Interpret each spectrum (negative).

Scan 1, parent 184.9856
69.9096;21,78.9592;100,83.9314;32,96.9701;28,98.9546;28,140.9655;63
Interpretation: Ion C3H6O7P-, likely [M-H]- of C3H7O7P; structure open. Much of the strong signal is not assigned to this ion. The spectrum may be mixed. Retention 6.2 min. Energy setting: 50.

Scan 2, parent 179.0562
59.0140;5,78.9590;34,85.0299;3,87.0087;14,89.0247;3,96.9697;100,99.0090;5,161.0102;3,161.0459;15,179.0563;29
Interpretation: Ion formula C6H11O6-; adduct and structure open. Much of the strong signal is not assigned to this ion. Retention 6.0 min. Energy setting: 30.

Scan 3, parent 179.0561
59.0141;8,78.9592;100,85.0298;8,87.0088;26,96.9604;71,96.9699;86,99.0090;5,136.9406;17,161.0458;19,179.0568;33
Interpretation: Ion formula probably C6H11O6-. Much of the strong signal is not assigned to this ion. The spectrum may be mixed. Retention 6.1 min. Energy setting: 30.

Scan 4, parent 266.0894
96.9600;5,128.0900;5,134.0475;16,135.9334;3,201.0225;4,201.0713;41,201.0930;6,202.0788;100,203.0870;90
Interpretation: Ion formula probably C10H12N5O4-. Much of the strong signal is not assigned to this ion. Retention 6.2 min. Energy setting: 50.

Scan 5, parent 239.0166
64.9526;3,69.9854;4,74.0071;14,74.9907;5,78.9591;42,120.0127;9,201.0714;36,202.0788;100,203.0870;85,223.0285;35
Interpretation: Ion formula C6H11N2O4S2-; adduct and structure open. Much of the strong signal is not assigned to this ion. The spectrum may be mixed. Retention 5.9 min. Energy setting: 50.

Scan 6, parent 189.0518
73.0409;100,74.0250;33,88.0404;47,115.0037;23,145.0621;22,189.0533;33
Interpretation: [M-H]- of C6H10N2O5; probably Glycyl-dl-aspartic acid, NCC(=O)NC(CC(=O)O)C(=O)O or a near isomer. Class: Carboxylic acids and derivatives. Retention 6.1 min. Energy setting: 40.
Peak formulas, by exact mass: 73.0409 C2H5N2O-; 74.0250 C2H4NO2-; 88.0404 C3H6NO2-; 115.0037 C4H3O4- (C2H6N2O lost); 145.0621 C5H9N2O3- (CO2 lost); 189.0533 C6H9N2O5- (precursor)
Possible structures for C6H10N2O5 [M-H]- (probability): Glycyl-dl-aspartic acid, NCC(=O)NC(CC(=O)O)C(=O)O (0.74); other (0.26)

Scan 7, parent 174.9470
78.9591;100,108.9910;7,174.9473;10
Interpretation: Likely inorganic or metal-containing ion. Retention 6.0 min. Energy setting: 40.

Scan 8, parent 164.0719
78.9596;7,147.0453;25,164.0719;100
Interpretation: Ion C9H10NO2-, likely [M-H]- of C9H11NO2; structure open. This scan alone may not settle the call. Retention 6.1 min. Energy setting: 10.
Peak formulas, by exact mass: 147.0453 C9H7O2- (NH3 lost); 164.0719 C9H10NO2- (precursor)

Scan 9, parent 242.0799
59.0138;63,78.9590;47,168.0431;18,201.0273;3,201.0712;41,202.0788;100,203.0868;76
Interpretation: Ion formula probably C7H17NO6P-. This scan alone may not settle the call. Much of the strong signal is not assigned to this ion. Retention 6.2 min. Energy setting: 50.

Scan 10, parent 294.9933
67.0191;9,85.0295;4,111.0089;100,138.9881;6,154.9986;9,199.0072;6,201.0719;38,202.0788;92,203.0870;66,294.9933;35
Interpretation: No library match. No confident formula. Small ions: 111.0089 C5H3O3-, 67.0191 C4H3O-. Retention 6.2 min. Energy setting: 40.

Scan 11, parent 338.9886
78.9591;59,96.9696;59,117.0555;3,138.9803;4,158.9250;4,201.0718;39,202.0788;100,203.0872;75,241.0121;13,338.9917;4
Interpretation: Ion formula probably C6H13O12P2-. Much of the strong signal is not assigned to this ion. Retention 6.1 min. Energy setting: 50.

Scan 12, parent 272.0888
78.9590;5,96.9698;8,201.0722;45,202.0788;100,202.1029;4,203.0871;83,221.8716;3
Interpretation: Ion formula probably C10H14N3O6-. This spectrum alone may not be enough to confirm it. Much of the strong signal is not assigned to this ion. Retention 6.1 min. Energy setting: 40.

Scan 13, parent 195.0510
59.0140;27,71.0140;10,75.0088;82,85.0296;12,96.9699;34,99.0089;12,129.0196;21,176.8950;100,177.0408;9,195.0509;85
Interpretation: Ion formula C6H11O7-; adduct and structure open. Class: Organooxygen compounds. This scan alone may not settle the call. The spectrum may be mixed. Retention 6.1 min. Energy setting: 30.
Peak formulas, by exact mass: 59.0140 C2H3O2-; 71.0140 C3H3O2-; 75.0088 C2H3O3-; 85.0296 C4H5O2-; 99.0089 C4H3O3- (C2H8O4 lost); 129.0196 C5H5O4- (CH6O3 lost); 177.0408 C6H9O6- (H2O lost); 195.0509 C6H11O7- (precursor)

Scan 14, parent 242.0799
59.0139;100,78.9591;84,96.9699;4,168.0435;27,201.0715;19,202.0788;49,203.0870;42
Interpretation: Ion formula probably C7H17NO6P-. Retention 6.0 min. Energy setting: 50.
Peak formulas, by exact mass: 59.0139 C2H3O2-; 78.9591 O3P-; 96.9699 H2O4P-; 168.0435 C4H11NO4P- (C3H6O2 lost)

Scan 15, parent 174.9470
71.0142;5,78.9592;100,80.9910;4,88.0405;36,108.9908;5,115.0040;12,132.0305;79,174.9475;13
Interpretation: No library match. No confident formula. The spectrum may be mixed. Retention 6.1 min. Energy setting: 40.

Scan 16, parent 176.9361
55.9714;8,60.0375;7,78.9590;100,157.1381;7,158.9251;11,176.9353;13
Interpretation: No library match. No confident formula. Neutral losses: H2O to 158.9251, H3PO4 to 78.9590. Retention 6.1 min. Energy setting: 40.

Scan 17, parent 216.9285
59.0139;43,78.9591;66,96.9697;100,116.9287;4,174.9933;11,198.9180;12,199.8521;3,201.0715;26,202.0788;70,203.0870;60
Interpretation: Likely inorganic or metal-containing ion. Retention 5.9 min. Energy setting: 40.

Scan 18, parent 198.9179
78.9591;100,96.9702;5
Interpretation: Likely inorganic or metal-containing ion. Retention 6.0 min. Energy setting: 40.

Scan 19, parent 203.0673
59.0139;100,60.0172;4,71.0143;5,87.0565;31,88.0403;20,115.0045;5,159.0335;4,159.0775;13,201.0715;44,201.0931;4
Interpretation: Ion C7H11N2O5-, likely [M-H]- of C7H12N2O5; structure open. The spectrum may be mixed. Retention 5.9 min. Energy setting: 40.
Peak formulas, by exact mass: 59.0139 C2H3O2-; 71.0143 C3H3O2-; 87.0565 C3H7N2O-; 88.0403 C3H6NO2-; 115.0045 C4H3O4- (C3H8N2O lost); 159.0775 C6H11N2O3- (CO2 lost)

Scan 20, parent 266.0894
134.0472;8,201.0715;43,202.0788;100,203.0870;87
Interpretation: Ion formula probably C10H12N5O4-. Much of the strong signal is not assigned to this ion. Retention 6.1 min. Energy setting: 50.

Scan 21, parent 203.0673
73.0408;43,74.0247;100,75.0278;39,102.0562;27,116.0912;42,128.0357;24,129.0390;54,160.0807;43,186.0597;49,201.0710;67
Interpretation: [M-H]- of C7H12N2O5; a weak lead is glycyl-glutamate, NCC(=O)NC(CCC(=O)O)C(=O)O or something close to it. Retention 6.0 min. Energy setting: 40.

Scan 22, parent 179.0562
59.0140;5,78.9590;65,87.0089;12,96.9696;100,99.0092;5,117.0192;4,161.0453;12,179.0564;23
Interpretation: Ion formula probably C6H11O6-. Much of the strong signal is not assigned to this ion. The spectrum may be mixed. Retention 5.9 min. Energy setting: 30.

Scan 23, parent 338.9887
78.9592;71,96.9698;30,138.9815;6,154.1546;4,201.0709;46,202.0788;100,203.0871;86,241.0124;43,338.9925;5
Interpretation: Ion formula probably C6H13O12P2-. Much of the strong signal is not assigned to this ion. Retention 6.0 min. Energy setting: 50.

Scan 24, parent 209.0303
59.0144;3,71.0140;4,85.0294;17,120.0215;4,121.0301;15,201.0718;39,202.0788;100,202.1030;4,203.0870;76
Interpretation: Ion formula C6H9O8-; adduct and structure open. Much of the strong signal is not assigned to this ion. The spectrum may be mixed. Retention 6.1 min. Energy setting: 40.

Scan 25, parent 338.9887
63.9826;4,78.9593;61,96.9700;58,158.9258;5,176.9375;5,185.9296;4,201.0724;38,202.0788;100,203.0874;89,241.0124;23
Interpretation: Ion formula probably C6H13O12P2-. Much of the strong signal is not assigned to this ion. Retention 6.0 min. Energy setting: 50.

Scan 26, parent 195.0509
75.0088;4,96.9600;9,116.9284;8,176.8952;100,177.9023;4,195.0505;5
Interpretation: Ion formula probably C6H11O7-. The spectrum may be mixed. Retention 6.2 min. Energy setting: 30.

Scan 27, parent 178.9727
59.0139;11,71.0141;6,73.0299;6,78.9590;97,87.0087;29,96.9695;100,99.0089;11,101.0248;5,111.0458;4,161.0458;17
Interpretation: Probably not a sample metabolite as such: salt cluster ion, C2H5O6PNa-. The spectrum may be mixed. Retention 6.2 min. Energy setting: 40.

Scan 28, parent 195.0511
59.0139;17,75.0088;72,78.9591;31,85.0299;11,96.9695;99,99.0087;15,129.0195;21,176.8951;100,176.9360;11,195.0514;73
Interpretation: Ion formula probably C6H11O7-. This scan alone may not settle the call. The spectrum may be mixed. Retention 6.0 min. Energy setting: 30.

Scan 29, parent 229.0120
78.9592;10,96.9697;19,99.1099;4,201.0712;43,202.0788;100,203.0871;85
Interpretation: Ion formula C5H10O8P-; adduct and structure open. Much of the strong signal is not assigned to this ion. Retention 5.9 min. Energy setting: 30.

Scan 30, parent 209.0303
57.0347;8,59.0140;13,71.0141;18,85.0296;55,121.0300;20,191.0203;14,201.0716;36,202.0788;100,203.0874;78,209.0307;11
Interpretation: Ion formula C6H9O8-; adduct and structure open. Much of the strong signal is not assigned to this ion. Retention 6.0 min. Energy setting: 40.

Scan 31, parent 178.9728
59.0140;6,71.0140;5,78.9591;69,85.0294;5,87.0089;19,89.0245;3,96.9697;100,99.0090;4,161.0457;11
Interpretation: Probably not a sample metabolite as such: salt cluster ion, C2H5O6PNa-. The spectrum may be mixed. Retention 6.0 min. Energy setting: 40.

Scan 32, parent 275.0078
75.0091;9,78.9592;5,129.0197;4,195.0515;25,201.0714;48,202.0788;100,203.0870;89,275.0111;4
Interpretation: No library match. No confident formula. Neutral losses: SO3 to 195.0515. Small ions: 75.0091 C2H3O3-. Retention 6.1 min. Energy setting: 40.

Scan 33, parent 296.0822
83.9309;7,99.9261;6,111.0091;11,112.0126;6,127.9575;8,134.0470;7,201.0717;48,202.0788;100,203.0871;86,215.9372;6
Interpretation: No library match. No confident formula. Small ions: 134.0470 C5H4N5-, 111.0091 C5H3O3-. The spectrum may be mixed. Retention 6.2 min. Energy setting: 50.

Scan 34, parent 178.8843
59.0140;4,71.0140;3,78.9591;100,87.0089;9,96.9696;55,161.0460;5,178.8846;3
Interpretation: Likely inorganic or metal-containing ion. The spectrum may be mixed. Retention 5.9 min. Energy setting: 40.

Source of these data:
MS platform: Thermo Orbitrap Exploris 120
This injection: run type: pooled QC; material: Tumor cells; chromatography: HILIC; Atlantis Premier BEH Z-HILIC Column (2.1 × 100 mm, 1.7 μm)
Title: Metabolic Flux Analysis of Glycolysis and the Pentose Phosphate Pathway Using U-¹³C-Glucose Stable Isotope Tracing in Wild-type and sgTIGAR HT-29 Cl.16E Cells
